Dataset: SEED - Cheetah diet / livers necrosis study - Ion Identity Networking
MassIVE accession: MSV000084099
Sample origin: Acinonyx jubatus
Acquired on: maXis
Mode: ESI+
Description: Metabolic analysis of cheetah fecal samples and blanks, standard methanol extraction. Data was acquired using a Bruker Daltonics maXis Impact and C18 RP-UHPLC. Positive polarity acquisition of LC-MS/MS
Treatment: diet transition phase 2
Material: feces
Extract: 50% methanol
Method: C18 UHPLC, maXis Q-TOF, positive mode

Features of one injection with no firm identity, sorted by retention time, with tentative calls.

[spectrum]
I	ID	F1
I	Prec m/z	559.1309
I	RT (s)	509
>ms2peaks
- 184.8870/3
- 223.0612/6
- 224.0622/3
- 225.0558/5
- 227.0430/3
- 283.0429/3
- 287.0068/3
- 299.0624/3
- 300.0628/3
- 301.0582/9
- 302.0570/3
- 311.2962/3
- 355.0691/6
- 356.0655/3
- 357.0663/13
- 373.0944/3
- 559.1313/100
Reads as siloxane background ion. This scan alone may not settle the call.

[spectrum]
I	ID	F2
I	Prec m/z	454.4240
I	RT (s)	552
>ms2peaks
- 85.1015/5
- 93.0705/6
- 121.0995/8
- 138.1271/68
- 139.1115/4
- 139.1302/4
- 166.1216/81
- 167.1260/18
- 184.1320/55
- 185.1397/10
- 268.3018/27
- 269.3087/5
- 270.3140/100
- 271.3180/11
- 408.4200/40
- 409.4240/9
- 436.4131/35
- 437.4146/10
Main product ions: 270.3140 C18H40N+, 184.1320 C10H18NO2+, 166.1216 C10H16NO+, 138.1271 C9H16N+. [M+H]+ of C28H55NO3; a weak lead is 10-(octadecylamino)-10-oxodecanoic acid, CCCCCCCCCCCCCCCCCCNC(=O)CCCCCCCCC(=O)O or something close to it. Likely class: Fatty Acyls.
Possible structures for C28H55NO3 [M+H]+ (probability): 0.69 10-(octadecylamino)-10-oxodecanoic acid, CCCCCCCCCCCCCCCCCCNC(=O)CCCCCCCCC(=O)O; 0.31 other

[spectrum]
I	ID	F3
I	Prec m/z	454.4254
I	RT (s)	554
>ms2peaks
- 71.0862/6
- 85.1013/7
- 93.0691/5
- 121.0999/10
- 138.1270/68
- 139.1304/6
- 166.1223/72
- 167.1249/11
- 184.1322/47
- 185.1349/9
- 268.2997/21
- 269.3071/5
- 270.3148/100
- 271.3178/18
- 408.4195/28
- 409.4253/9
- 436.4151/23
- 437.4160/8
Fragments: 270.3148 C18H40N+, 166.1223 C10H16NO+, 138.1270 C9H16N+. [M+H]+ of C28H55NO3; a weak lead is 10-(octadecylamino)-10-oxodecanoic acid, CCCCCCCCCCCCCCCCCCNC(=O)CCCCCCCCC(=O)O or something close to it. Likely class: Fatty Acyls.
Possible structures for C28H55NO3 [M+H]+ (probability): 0.69 10-(octadecylamino)-10-oxodecanoic acid, CCCCCCCCCCCCCCCCCCNC(=O)CCCCCCCCC(=O)O; 0.31 other

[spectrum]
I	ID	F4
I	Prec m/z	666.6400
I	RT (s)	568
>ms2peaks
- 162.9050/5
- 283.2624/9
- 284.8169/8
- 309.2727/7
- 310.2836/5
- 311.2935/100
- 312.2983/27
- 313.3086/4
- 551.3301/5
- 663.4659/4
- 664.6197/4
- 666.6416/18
Reads as siloxane background ion. This scan alone may not settle the call.

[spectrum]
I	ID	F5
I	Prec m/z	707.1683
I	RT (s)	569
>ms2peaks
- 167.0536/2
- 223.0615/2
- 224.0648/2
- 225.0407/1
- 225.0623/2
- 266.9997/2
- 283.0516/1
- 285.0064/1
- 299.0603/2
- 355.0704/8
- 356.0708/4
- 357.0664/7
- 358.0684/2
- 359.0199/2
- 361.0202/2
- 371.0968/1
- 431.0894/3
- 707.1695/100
Reads as siloxane background ion. This scan alone may not settle the call.

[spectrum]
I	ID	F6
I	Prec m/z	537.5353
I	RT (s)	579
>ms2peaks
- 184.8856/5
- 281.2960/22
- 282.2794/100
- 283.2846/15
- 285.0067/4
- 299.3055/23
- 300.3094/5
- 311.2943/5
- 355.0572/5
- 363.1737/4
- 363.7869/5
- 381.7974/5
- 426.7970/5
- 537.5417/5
[M+H]+ of C34H68N2O2; a weak lead is N-[2-(hexadecanoylamino)ethyl]hexadecanamide, CCCCCCCCCCCCCCCC(=O)NCCNC(=O)CCCCCCCCCCCCCCC or something close to it. This scan alone may not settle the call.
Possible structures for C34H68N2O2 [M+H]+ (probability): 0.56 N-[2-(hexadecanoylamino)ethyl]hexadecanamide, CCCCCCCCCCCCCCCC(=O)NCCNC(=O)CCCCCCCCCCCCCCC; 0.03 2-hexyl-N-[2-(2-hexyldecanoylamino)ethyl]decanamide, CCCCCCCCC(CCCCCC)C(=O)NCCNC(=O)C(CCCCCC)CCCCCCCC; 0.41 other

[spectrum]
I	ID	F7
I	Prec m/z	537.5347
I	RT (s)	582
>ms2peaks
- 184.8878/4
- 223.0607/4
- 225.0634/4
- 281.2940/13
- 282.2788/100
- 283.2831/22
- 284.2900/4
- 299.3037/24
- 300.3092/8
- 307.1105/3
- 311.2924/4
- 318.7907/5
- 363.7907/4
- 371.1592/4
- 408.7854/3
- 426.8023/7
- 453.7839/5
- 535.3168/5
Main product ions: 299.3037 C18H39N2O+, 282.2788 C18H36NO+. [M+H]+ of C34H68N2O2; a weak lead is N-[2-(hexadecanoylamino)ethyl]hexadecanamide, CCCCCCCCCCCCCCCC(=O)NCCNC(=O)CCCCCCCCCCCCCCC or something close to it. Likely class: Fatty Acyls.
Possible structures for C34H68N2O2 [M+H]+ (probability): 0.64 N-[2-(hexadecanoylamino)ethyl]hexadecanamide, CCCCCCCCCCCCCCCC(=O)NCCNC(=O)CCCCCCCCCCCCCCC; 0.36 other

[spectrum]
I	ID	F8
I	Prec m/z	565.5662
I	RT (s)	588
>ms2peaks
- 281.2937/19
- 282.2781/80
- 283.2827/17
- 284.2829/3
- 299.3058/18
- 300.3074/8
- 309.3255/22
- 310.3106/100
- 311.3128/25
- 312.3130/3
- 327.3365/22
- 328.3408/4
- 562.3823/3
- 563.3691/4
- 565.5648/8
Fragments: 327.3365 C20H43N2O+, 310.3106 C20H40NO+, 309.3255 C20H41N2+, 282.2781 C18H36NO+. Likely N-[2-(hexadecanoylamino)ethyl]octadecanamide, CCCCCCCCCCCCCCCCCC(=O)NCCNC(=O)CCCCCCCCCCCCCCC or a close isomer (C36H72N2O2, [M+H]+). Likely class: Fatty Acyls.
Possible structures for C36H72N2O2 [M+H]+ (probability): 0.73 N-[2-(hexadecanoylamino)ethyl]octadecanamide, CCCCCCCCCCCCCCCCCC(=O)NCCNC(=O)CCCCCCCCCCCCCCC; 0.27 other

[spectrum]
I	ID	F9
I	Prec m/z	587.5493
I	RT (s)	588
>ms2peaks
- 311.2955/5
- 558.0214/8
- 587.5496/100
The ion is C36H72N2NaO2+. Another ion of the same compound would help confirm this.

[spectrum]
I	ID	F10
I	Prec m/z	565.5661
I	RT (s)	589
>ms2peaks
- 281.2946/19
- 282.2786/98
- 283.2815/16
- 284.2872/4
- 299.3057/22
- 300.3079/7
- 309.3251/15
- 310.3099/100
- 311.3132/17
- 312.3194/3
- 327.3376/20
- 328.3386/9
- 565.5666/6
Assigned ions: 310.3099 C20H40NO+, 299.3057 C18H39N2O+, 282.2786 C18H36NO+. Likely N-[2-(hexadecanoylamino)ethyl]octadecanamide, CCCCCCCCCCCCCCCCCC(=O)NCCNC(=O)CCCCCCCCCCCCCCC or a close isomer (C36H72N2O2, [M+H]+). Likely class: Fatty Acyls.
Possible structures for C36H72N2O2 [M+H]+ (probability): 0.73 N-[2-(hexadecanoylamino)ethyl]octadecanamide, CCCCCCCCCCCCCCCCCC(=O)NCCNC(=O)CCCCCCCCCCCCCCC; 0.27 other

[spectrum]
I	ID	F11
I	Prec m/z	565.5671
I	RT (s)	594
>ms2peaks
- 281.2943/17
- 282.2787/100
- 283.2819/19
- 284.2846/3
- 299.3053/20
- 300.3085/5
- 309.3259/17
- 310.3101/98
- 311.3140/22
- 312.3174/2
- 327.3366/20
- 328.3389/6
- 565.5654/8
Main product ions: 327.3366 C20H43N2O+, 310.3101 C20H40NO+, 299.3053 C18H39N2O+, 282.2787 C18H36NO+. Likely N-[2-(hexadecanoylamino)ethyl]octadecanamide, CCCCCCCCCCCCCCCCCC(=O)NCCNC(=O)CCCCCCCCCCCCCCC or a close isomer (C36H72N2O2, [M+H]+). Likely class: Fatty Acyls.
Possible structures for C36H72N2O2 [M+H]+ (probability): 0.73 N-[2-(hexadecanoylamino)ethyl]octadecanamide, CCCCCCCCCCCCCCCCCC(=O)NCCNC(=O)CCCCCCCCCCCCCCC; 0.27 other

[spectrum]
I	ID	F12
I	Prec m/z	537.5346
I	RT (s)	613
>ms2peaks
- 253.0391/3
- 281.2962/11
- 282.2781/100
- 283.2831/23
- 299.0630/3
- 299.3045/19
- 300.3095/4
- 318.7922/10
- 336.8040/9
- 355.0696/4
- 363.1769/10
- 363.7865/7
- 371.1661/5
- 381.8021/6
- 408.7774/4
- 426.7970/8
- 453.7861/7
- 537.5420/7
Fragments: 299.3045 C18H39N2O+, 282.2781 C18H36NO+. [M+H]+ of C34H68N2O2; a weak lead is N-[2-(hexadecanoylamino)ethyl]hexadecanamide, CCCCCCCCCCCCCCCC(=O)NCCNC(=O)CCCCCCCCCCCCCCC or something close to it. Likely class: Fatty Acyls.
Possible structures for C34H68N2O2 [M+H]+ (probability): 0.64 N-[2-(hexadecanoylamino)ethyl]hexadecanamide, CCCCCCCCCCCCCCCC(=O)NCCNC(=O)CCCCCCCCCCCCCCC; 0.36 other

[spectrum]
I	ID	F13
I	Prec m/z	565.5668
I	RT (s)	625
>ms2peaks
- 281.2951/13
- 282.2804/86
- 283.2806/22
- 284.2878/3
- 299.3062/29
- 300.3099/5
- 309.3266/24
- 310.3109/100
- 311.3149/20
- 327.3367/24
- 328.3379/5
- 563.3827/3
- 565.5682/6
Main product ions: 327.3367 C20H43N2O+, 310.3109 C20H40NO+, 309.3266 C20H41N2+, 299.3062 C18H39N2O+. Likely N-[2-(hexadecanoylamino)ethyl]octadecanamide, CCCCCCCCCCCCCCCCCC(=O)NCCNC(=O)CCCCCCCCCCCCCCC or a close isomer (C36H72N2O2, [M+H]+). Likely class: Fatty Acyls.
Possible structures for C36H72N2O2 [M+H]+ (probability): 0.73 N-[2-(hexadecanoylamino)ethyl]octadecanamide, CCCCCCCCCCCCCCCCCC(=O)NCCNC(=O)CCCCCCCCCCCCCCC; 0.27 other

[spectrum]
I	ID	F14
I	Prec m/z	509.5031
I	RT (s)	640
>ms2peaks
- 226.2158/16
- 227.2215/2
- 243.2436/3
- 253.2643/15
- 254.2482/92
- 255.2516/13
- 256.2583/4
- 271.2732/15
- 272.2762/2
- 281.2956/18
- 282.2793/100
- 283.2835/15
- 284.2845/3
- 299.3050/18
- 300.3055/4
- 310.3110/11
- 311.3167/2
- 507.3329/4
Fragments: 282.2793 C18H36NO+, 254.2482 C16H32NO+. [M+H]+ of C32H64N2O2; a weak lead is N-[2-(tetradecanoylamino)ethyl]hexadecanamide, CCCCCCCCCCCCCCCC(=O)NCCNC(=O)CCCCCCCCCCCCC or something close to it. Likely class: Fatty Acyls.
Possible structures for C32H64N2O2 [M+H]+ (probability): 0.50 N-[2-(tetradecanoylamino)ethyl]hexadecanamide, CCCCCCCCCCCCCCCC(=O)NCCNC(=O)CCCCCCCCCCCCC; 0.50 other

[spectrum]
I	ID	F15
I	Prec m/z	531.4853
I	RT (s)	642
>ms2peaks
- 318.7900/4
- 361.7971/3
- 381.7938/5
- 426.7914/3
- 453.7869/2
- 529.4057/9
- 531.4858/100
The ion is C32H64N2NaO2+. Another ion of the same compound would help confirm this.

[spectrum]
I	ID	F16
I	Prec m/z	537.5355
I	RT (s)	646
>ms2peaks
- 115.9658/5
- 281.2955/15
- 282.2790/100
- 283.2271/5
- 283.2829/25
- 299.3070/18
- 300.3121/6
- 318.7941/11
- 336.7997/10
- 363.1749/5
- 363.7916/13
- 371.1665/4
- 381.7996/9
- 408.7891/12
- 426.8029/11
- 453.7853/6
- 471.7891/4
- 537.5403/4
[M+H]+ of C34H68N2O2; a weak lead is N-[2-(hexadecanoylamino)ethyl]hexadecanamide, CCCCCCCCCCCCCCCC(=O)NCCNC(=O)CCCCCCCCCCCCCCC or something close to it. Likely class: Fatty Acyls. This scan alone may not settle the call.
Possible structures for C34H68N2O2 [M+H]+ (probability): 0.68 N-[2-(hexadecanoylamino)ethyl]hexadecanamide, CCCCCCCCCCCCCCCC(=O)NCCNC(=O)CCCCCCCCCCCCCCC; 0.32 other

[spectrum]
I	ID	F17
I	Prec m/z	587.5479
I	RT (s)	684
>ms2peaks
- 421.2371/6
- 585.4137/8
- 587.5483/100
Reads as inorganic or metal-containing ion. This scan alone may not settle the call.

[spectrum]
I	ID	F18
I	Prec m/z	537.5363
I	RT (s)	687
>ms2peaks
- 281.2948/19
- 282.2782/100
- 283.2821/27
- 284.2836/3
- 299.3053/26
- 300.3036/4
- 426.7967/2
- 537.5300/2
Main product ions: 299.3053 C18H39N2O+, 282.2782 C18H36NO+. [M+H]+ of C34H68N2O2; a weak lead is N-[2-(hexadecanoylamino)ethyl]hexadecanamide, CCCCCCCCCCCCCCCC(=O)NCCNC(=O)CCCCCCCCCCCCCCC or something close to it. Likely class: Fatty Acyls.
Possible structures for C34H68N2O2 [M+H]+ (probability): 0.68 N-[2-(hexadecanoylamino)ethyl]hexadecanamide, CCCCCCCCCCCCCCCC(=O)NCCNC(=O)CCCCCCCCCCCCCCC; 0.32 other

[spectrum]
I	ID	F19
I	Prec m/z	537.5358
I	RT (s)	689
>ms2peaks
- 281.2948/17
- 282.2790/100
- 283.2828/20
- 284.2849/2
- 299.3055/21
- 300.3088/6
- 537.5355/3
Assigned ions: 299.3055 C18H39N2O+, 282.2790 C18H36NO+. [M+H]+ of C34H68N2O2; a weak lead is N-[2-(hexadecanoylamino)ethyl]hexadecanamide, CCCCCCCCCCCCCCCC(=O)NCCNC(=O)CCCCCCCCCCCCCCC or something close to it. Likely class: Fatty Acyls.
Possible structures for C34H68N2O2 [M+H]+ (probability): 0.68 N-[2-(hexadecanoylamino)ethyl]hexadecanamide, CCCCCCCCCCCCCCCC(=O)NCCNC(=O)CCCCCCCCCCCCCCC; 0.32 other

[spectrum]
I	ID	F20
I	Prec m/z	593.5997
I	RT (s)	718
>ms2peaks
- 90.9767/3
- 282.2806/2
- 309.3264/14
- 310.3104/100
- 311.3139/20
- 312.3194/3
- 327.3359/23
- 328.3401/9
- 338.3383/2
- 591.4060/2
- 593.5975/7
Ion formula probably C38H77N2O2+. The call may need more than this one scan.
Possible structures for C38H76N2O2 [M+H]+ (probability): 0.39 CCCCCCCCCCCCCCCCCC(=O)NCCNC(=O)CCCCCCCCCCCCCCCCC; 0.61 other

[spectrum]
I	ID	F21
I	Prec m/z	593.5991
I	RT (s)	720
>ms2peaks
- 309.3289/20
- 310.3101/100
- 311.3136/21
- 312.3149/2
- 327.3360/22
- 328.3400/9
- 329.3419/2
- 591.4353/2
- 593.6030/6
Ion formula probably C38H77N2O2+. The call may need more than this one scan.
Possible structures for C38H76N2O2 [M+H]+ (probability): 0.39 CCCCCCCCCCCCCCCCCC(=O)NCCNC(=O)CCCCCCCCCCCCCCCCC; 0.61 other

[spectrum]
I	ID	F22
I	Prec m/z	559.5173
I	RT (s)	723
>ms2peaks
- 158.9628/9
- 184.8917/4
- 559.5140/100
Reads as inorganic or metal-containing ion. This scan alone may not settle the call.

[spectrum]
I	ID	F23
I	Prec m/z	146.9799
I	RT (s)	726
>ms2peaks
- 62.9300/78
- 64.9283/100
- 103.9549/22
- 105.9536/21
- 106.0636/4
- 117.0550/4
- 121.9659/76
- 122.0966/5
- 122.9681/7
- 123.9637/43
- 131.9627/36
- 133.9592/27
Reads as inorganic or metal-containing ion.

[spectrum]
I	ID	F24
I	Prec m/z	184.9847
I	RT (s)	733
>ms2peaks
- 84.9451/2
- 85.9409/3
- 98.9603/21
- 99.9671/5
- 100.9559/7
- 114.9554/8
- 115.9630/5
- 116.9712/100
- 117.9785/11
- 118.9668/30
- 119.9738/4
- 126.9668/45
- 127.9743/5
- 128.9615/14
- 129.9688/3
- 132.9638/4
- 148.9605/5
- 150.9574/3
Reads as inorganic or metal-containing ion.

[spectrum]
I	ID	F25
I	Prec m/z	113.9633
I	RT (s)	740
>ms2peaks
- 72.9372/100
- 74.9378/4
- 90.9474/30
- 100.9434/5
Reads as inorganic or metal-containing ion.

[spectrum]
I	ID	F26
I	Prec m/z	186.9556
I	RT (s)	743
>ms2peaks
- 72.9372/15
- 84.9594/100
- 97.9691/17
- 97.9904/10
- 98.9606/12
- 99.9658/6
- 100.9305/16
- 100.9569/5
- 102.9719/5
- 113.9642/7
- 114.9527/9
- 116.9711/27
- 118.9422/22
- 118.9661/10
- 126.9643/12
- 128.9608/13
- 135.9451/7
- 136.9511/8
Reads as inorganic or metal-containing ion.
